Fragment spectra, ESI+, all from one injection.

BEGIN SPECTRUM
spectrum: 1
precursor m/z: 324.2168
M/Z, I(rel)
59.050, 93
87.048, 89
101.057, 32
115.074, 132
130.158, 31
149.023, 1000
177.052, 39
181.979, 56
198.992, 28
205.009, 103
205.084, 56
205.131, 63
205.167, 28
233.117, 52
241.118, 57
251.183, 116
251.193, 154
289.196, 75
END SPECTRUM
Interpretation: Ion formula probably C18H30NO4+. Likely class: Benzene and substituted derivatives. Observed at 8.9 min.
Peaks:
  149.023: C8H5O3+
  115.074: C6H11O2+

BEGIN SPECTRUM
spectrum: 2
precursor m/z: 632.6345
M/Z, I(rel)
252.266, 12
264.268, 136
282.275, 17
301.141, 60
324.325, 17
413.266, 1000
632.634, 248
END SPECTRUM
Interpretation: Ion formula probably C42H82NO2+. Much of the strong signal is not assigned to this ion. Observed at 8.9 min.

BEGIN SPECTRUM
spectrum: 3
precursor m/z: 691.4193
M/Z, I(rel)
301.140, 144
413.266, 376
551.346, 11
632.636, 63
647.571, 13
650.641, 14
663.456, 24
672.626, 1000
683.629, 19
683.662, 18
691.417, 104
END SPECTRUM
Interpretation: Likely formula C40H60O8 ([M+Na]+, ion C40H60NaO8+). Much of the strong signal is not assigned to this ion. Observed at 8.9 min.

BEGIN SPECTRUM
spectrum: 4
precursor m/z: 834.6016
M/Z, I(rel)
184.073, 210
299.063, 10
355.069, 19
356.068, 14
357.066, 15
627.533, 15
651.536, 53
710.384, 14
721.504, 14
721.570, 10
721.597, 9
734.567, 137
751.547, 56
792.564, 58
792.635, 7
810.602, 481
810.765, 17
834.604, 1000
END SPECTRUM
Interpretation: The ion is C48H85NO8P+. Observed at 9.0 min.

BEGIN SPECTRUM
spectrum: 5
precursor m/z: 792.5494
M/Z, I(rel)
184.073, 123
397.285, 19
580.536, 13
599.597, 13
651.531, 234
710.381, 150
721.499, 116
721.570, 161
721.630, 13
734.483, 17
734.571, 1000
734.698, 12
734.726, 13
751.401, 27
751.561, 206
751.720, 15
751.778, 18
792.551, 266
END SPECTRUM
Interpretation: Ion formula probably C43H80NNaO8P+. Observed at 9.0 min.

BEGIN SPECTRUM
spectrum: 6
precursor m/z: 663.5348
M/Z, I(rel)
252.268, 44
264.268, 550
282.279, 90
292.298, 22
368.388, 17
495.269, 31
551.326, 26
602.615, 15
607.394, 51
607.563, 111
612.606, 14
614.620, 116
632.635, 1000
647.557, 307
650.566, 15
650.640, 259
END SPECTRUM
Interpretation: Ion formula probably C39H76KO5+. Another ion of the same compound would help confirm this. Much of the strong signal is not assigned to this ion. Observed at 8.9 min.

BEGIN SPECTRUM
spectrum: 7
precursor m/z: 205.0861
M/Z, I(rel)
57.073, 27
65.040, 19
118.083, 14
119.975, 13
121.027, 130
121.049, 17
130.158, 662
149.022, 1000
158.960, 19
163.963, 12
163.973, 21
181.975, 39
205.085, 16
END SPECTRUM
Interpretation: Ion formula probably C12H13O3+. May be an in-source fragment. Observed at 8.9 min.

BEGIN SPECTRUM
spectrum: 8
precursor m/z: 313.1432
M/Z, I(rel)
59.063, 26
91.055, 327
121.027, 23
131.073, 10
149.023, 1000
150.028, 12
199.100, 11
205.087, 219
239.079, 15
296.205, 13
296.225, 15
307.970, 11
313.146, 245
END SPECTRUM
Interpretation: [M+H]+ of C19H20O4; probably Benzyl butyl phthalate, CCCCOC(=O)c1ccccc1C(=O)OCc1ccccc1 or a near isomer. Likely class: Benzene and substituted derivatives. Observed at 8.9 min.
Peaks:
  313.146: C19H21O4+ precursor
  205.087: C12H13O3+
  149.023: C8H5O3+
  91.055: C7H7+
Chance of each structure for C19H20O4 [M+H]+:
  0.45 Benzyl butyl phthalate, CCCCOC(=O)c1ccccc1C(=O)OCc1ccccc1
  0.55 other

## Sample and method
Sample origin: Mus musculus
Method: QTOF positive mode
Material: retinal tissue
Sex: male
Time: 1 year old
Data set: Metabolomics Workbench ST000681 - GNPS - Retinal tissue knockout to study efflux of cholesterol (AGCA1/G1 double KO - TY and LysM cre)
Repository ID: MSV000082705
